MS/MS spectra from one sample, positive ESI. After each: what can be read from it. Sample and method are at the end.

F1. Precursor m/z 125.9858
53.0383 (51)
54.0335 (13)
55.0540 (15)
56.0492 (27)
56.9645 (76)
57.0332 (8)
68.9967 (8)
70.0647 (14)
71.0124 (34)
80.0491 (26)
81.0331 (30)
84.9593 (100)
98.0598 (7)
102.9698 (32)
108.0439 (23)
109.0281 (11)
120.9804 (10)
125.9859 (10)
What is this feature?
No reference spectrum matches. Formula: undetermined. The spectrum may be mixed. RT = 10.4 min Energy setting: 35.

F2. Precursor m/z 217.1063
55.0540 (44) [C4H7+ (loss of C6H10O5)]
80.9475 (79)
111.0435 (37) [C6H7O2+ (loss of C4H10O3)]
155.0701 (62) [C8H11O3+ (loss of C2H6O2)]
173.0805 (41) [C8H13O4+ (loss of C2H4O)]
217.1049 (100) [precursor]
Best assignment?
Best ion formula, uncertain: C10H17O5+. This spectrum alone may not be enough to confirm it. Confidence 0.77. The spectrum may be mixed. RT = 10.4 min Energy setting: 35.
Candidates, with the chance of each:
bis(2-hydroxyethyl) hexanedioate, O=C(CCCCC(=O)OCCO)OCCO as [M+H-H2O]+: 0.10
Lactone G (AA-DEG), O=C1CCCCC(=O)OCCOCCO1 as [M+H]+: 0.10
6-[2-(2-hydroxyethoxy)ethoxy]-6-oxohexanoic acid, O=C(O)CCCCC(=O)OCCOCCO as [M+H-H2O]+: 0.07
none of these: 0.73

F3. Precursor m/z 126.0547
53.0383 (11) [C4H5+ (loss of C2H3NO2)]
54.0336 (4) [C3H4N+ (loss of C3H4O2)]
55.0175 (2) [C3H3O+ (loss of C3H5NO)]
55.0539 (3) [C4H7+ (loss of C2HNO2)]
56.0492 (6) [C3H6N+ (loss of C3H2O2)]
56.9645 (15)
57.0331 (2) [C3H5O+ (loss of C3H3NO)]
68.9969 (2) [C3HO2+ (loss of C3H7N)]
70.0648 (4) [C4H8N+ (loss of C2O2)]
71.0124 (7) [C3H3O2+ (loss of C3H5N)]
80.0490 (6) [C5H6N+ (loss of CH2O2)]
81.0331 (7) [C5H5O+ (loss of CH3NO)]
84.9593 (20)
102.9698 (7)
108.0439 (6) [C6H6NO+ (loss of H2O)]
109.0279 (3) [C6H5O2+ (loss of NH3)]
120.9804 (4)
126.0544 (100) [precursor]
Which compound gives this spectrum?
C6H8NO2+; most likely C6H7NO2 as [M+H]+. No structure assigned. Confidence 0.80. RT = 10.4 min Energy setting: 35.
Candidates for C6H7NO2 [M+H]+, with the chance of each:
7-methyl-4H-1,4-oxazepin-5-one, CC1=CC(=O)NC=CO1: 0.09
2-methyl-4H-1,4-oxazepin-5-one, CC1=CNC(=O)C=CO1: 0.06
Cc1occc(=O)c1N (in silico): 0.04
2-methyl-1,4-oxazepin-6-ol, CC1=CN=CC(O)=CO1: 0.03
Cc1c(N)occc1=O (in silico): 0.03
none of these: 0.75

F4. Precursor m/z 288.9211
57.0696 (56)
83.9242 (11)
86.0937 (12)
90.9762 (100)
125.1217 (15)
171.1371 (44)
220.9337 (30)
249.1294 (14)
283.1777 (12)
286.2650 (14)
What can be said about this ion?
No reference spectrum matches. Formula: undetermined. RT = 10.4 min Energy setting: 35.

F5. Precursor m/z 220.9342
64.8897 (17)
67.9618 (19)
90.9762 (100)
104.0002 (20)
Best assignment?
Likely inorganic or metal-containing ion. Confidence 0.65. RT = 10.4 min Energy setting: 35.

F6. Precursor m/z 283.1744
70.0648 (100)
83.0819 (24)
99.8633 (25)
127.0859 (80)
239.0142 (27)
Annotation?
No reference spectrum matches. Formula: undetermined. RT = 10.4 min Energy setting: 35.

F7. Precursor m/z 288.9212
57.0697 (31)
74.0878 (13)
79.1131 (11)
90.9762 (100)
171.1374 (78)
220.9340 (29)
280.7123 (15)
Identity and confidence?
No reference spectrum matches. Formula: undetermined. RT = 10.4 min Energy setting: 35.

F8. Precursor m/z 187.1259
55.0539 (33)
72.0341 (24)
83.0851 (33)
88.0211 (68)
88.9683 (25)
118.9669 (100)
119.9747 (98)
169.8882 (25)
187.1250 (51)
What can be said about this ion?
The ion is C9H19N2S+. This scan alone may not settle the call. Much of the strong signal is not assigned to this ion. RT = 10.4 min Energy setting: 35.

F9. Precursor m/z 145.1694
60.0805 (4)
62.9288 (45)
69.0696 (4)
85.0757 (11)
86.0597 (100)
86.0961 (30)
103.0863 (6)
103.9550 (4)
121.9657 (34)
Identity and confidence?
Best ion formula, uncertain: C8H21N2+. Much of the strong signal is not assigned to this ion. The spectrum may be mixed. RT = 10.4 min Energy setting: 35.

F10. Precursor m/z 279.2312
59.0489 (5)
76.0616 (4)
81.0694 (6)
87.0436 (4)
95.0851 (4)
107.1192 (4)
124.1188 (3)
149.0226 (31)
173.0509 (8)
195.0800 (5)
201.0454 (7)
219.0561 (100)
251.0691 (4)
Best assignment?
The ion is C18H31O2+. Another ion of the same compound would help confirm this. Much of the strong signal is not assigned to this ion. The spectrum may be mixed. RT = 10.4 min Energy setting: 35.

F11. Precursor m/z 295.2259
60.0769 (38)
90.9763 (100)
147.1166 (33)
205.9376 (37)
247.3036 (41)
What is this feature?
Best ion formula, uncertain: C18H31O3+. Much of the strong signal is not assigned to this ion. RT = 10.4 min Energy setting: 35.

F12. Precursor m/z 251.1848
56.9207 (13)
59.0488 (100) [C3H7O+ (loss of C9H20O4)]
95.0555 (14)
98.9837 (43)
Identity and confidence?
Best ion formula, uncertain: C12H27O5+. Confidence 0.71. The spectrum may be mixed. RT = 10.4 min Energy setting: 35.
Candidates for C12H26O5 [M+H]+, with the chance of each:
Tetrapropylene glycol, CC(O)COC(C)COC(C)COC(C)CO: 0.28
CC(O)COC(C)COCC(C)OCC(C)O: 0.04
none of these: 0.68

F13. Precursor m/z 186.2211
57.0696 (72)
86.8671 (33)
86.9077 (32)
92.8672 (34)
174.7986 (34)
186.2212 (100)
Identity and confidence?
The ion is C12H28N+. RT = 10.4 min Energy setting: 35.

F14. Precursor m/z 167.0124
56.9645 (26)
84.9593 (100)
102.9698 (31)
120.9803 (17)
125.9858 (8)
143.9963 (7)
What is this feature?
Reads as calcium adduct ion (CaC5H7N2O2+). Confidence 0.75. RT = 10.4 min Energy setting: 35.

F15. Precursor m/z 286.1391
70.0648 (89) [C4H8N+]
72.1040 (37)
73.0075 (31)
86.0598 (69) [C4H8NO+]
173.0916 (48) [C7H13N2O3+ (loss of C5H7NO2)]
189.0865 (100) [C7H13N2O4+ (loss of C5H7NO)]
282.1462 (38)
Best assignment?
[M+H]+ of C12H19N3O5; a weak lead is O=C(O)CNC(=O)C1CC(O)CN1C(=O)C1CCCN1 or something close to it. Confidence 0.66. RT = 10.4 min Energy setting: 35.
Candidates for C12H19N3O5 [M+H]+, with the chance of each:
O=C(O)CNC(=O)C1CC(O)CN1C(=O)C1CCCN1: 0.66
none of these: 0.34

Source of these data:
Source: Homo sapiens
Instrument: Obitrap ID-X Tribrid
Material: tibial bone
Method: HILIC, positive ESI, metabolomics
Decomposition stage: Skeletonised
Time: 872 days post-mortem
Clinical group: deceased body donor
Dataset: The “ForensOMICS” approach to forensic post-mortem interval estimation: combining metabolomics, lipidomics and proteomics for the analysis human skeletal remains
